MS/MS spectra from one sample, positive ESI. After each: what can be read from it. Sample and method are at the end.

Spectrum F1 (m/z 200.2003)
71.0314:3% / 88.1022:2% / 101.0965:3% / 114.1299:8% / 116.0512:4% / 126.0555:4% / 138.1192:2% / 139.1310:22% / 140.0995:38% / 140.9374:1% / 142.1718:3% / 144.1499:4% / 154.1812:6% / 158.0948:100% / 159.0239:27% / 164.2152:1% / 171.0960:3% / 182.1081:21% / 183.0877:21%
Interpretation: Tentative composition C12H26NO+. Some main peaks are unassigned, so the spectrum may be mixed. Retention time: 14.3 min.

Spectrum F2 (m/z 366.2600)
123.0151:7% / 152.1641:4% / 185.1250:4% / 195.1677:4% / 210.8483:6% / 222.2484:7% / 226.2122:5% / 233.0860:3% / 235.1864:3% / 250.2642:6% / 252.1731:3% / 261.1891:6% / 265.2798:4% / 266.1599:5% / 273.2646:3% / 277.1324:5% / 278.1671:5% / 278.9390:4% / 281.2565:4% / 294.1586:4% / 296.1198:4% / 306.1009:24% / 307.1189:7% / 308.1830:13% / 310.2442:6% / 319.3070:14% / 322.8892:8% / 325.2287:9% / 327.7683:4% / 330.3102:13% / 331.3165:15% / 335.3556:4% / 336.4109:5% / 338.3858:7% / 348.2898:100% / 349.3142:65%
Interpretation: Tentative composition C21H36NO4+. This scan alone may not settle the call. Some main peaks are unassigned, so the spectrum may be mixed. Retention time: 14.4 min.

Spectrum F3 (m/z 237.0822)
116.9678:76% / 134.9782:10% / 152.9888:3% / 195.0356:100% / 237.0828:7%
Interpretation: Probably not a sample metabolite as such: calcium adduct ion, CaC8H21O3S+. Estimated probability 0.93. Retention time: 14.4 min.

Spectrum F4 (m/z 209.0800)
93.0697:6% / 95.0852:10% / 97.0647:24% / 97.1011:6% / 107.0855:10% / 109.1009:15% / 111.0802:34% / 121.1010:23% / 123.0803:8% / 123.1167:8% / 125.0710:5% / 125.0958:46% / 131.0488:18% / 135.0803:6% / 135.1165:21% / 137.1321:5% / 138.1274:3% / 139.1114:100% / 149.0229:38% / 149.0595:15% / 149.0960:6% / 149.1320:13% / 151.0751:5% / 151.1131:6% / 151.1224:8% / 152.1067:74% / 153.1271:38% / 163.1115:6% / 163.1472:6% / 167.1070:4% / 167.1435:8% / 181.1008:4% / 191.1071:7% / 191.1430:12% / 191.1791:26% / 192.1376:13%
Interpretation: Losses from the precursor: C2H4O2 to 149.0595. Peaks explained: 149.0229 C8H5O3+, 125.0958 C8H13O+, 111.0802 C7H11O+. Tentative composition C11H13O4+. Retention time: 14.5 min.

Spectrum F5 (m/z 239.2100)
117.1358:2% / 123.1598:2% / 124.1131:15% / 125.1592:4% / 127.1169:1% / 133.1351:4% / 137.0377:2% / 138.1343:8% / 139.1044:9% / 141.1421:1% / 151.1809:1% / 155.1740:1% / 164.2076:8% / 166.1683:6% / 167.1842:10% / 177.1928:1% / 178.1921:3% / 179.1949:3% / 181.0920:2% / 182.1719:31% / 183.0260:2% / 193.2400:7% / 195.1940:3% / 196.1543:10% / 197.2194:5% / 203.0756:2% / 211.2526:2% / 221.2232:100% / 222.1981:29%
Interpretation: Composition C14H27N2O+; not identified further. This scan alone may not settle the call. Some main peaks are unassigned, so the spectrum may be mixed. Retention time: 14.6 min.

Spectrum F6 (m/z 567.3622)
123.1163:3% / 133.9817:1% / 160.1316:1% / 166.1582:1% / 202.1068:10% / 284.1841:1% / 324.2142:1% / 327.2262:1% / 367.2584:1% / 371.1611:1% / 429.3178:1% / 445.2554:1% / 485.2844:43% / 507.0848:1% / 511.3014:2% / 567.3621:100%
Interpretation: Likely formula C30H50N2O8 ([M+H]+, ion C30H51N2O8+). Estimated probability 0.74. Retention time: 14.6 min.

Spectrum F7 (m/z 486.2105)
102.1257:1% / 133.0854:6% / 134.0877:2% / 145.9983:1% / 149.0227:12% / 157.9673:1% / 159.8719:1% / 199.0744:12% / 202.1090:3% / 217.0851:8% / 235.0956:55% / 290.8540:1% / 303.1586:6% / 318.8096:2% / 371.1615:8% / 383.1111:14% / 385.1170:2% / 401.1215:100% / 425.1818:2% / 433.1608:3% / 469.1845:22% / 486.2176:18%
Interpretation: Losses from the precursor: NH3 to 469.1845. Tentative composition C26H32NO8+. Estimated probability 0.81. Retention time: 14.7 min.

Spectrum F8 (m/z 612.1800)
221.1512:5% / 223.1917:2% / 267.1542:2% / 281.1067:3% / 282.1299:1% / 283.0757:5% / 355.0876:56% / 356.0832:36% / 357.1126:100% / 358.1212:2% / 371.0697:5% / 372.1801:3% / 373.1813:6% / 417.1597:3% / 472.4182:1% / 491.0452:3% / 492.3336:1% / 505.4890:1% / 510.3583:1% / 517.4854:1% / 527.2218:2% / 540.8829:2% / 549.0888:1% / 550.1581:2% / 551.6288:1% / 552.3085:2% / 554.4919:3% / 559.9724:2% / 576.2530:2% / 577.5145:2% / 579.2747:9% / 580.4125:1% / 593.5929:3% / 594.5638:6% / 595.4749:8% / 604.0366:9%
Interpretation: Reads as siloxane background ion. This scan alone may not settle the call. Estimated probability 0.93. Retention time: 14.8 min.

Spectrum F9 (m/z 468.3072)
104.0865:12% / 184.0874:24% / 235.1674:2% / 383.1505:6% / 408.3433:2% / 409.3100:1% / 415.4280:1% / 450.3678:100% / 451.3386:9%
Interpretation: Composition C22H47NO7P+; not identified further. This scan alone may not settle the call. Some main peaks are unassigned, so the spectrum may be mixed. Retention time: 14.9 min.

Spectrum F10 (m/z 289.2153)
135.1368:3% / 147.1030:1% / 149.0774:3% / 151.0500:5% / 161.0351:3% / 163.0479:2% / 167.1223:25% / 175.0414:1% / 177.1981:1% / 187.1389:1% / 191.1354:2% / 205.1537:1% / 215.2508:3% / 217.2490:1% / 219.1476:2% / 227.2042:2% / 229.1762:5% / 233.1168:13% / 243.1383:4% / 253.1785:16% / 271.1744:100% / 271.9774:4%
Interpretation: Composition C19H29O2+; not identified further. This scan alone may not settle the call. Some main peaks are unassigned, so the spectrum may be mixed. Retention time: 14.9 min.

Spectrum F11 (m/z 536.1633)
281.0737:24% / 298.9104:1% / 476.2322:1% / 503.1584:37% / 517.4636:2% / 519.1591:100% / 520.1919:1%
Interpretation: Reads as siloxane background ion. This scan alone may not settle the call. Estimated probability 0.93. Retention time: 15.0 min.

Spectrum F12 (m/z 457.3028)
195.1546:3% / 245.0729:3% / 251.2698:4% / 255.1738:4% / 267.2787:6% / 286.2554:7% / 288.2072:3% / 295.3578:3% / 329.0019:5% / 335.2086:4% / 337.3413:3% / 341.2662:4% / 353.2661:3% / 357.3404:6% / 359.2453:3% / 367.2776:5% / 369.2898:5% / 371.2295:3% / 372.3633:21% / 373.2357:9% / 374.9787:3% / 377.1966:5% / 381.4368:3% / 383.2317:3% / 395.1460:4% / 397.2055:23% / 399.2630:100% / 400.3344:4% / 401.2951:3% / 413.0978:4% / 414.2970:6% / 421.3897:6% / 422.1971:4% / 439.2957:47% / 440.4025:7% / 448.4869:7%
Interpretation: Main product ions: 439.2957 C27H39N2O3+, 414.2970 C26H40NO3+, 399.2630 C24H35N2O3+, 373.2357 C23H33O4+, 369.2898 C24H37N2O+, 267.2787 C17H35N2+. Tentative composition C27H41N2O4+. Estimated probability 0.57. Retention time: 15.1 min.

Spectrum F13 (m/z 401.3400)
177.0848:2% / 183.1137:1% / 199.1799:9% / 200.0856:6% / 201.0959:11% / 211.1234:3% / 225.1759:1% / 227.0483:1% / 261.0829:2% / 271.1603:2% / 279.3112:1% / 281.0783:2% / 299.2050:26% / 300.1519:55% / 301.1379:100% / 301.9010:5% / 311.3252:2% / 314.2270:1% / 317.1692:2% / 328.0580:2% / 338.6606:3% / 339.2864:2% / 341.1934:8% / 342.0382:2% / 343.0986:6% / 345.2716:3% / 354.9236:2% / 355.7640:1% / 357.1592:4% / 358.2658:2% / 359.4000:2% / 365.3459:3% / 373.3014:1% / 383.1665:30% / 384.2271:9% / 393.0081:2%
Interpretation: Tentative composition C27H45O2+. This scan alone may not settle the call. Some main peaks are unassigned, so the spectrum may be mixed. Retention time: 15.1 min.

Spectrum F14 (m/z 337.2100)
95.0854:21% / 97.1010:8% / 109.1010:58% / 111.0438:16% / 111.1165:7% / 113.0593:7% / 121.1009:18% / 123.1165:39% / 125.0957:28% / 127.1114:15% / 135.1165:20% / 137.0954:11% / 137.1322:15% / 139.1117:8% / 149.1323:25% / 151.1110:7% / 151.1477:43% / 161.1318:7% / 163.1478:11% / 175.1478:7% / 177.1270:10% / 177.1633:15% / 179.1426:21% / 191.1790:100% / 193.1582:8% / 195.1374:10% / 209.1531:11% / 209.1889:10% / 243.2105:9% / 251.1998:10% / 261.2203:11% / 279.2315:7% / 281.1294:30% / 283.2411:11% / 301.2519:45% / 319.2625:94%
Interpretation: Fragments with one fitting formula: 151.1477 C11H19+, 149.1323 C11H17+, 123.1165 C9H15+, 109.1010 C8H13+, 95.0854 C7H11+. No formula scored well. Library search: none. Retention time: 15.3 min.

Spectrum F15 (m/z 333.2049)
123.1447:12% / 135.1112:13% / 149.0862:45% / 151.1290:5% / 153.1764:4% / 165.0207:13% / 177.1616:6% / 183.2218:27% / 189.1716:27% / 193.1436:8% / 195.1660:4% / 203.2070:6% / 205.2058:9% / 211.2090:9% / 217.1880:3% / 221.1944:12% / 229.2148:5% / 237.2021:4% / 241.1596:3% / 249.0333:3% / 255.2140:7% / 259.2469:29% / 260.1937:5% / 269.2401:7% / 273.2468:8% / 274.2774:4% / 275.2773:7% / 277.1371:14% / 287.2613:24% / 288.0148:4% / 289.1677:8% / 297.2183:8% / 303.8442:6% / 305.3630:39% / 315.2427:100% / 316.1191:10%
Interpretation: Composition C20H29O4+; not identified further. This scan alone may not settle the call. Some main peaks are unassigned, so the spectrum may be mixed. Retention time: 15.6 min.

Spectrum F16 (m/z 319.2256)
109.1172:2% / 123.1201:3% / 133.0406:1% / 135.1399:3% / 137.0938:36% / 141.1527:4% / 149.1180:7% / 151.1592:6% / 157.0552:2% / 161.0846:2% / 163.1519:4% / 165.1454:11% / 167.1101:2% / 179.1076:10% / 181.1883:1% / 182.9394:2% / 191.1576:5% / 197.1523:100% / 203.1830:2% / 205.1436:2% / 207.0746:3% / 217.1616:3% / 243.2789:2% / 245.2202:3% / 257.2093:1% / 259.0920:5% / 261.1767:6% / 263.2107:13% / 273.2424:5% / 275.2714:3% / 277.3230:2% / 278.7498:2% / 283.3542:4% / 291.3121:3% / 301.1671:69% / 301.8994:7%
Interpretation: Tentative composition C20H31O3+. Some main peaks are unassigned, so the spectrum may be mixed. Retention time: 15.8 min.

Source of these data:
Organism or sample type: Homo sapiens
Acquired on: LTQ Orbitrap Velos
Treatment: mock infection
Time: 12 h
Method: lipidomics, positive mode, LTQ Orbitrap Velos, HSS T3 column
Material: primary human airway epithelial cells
Extract: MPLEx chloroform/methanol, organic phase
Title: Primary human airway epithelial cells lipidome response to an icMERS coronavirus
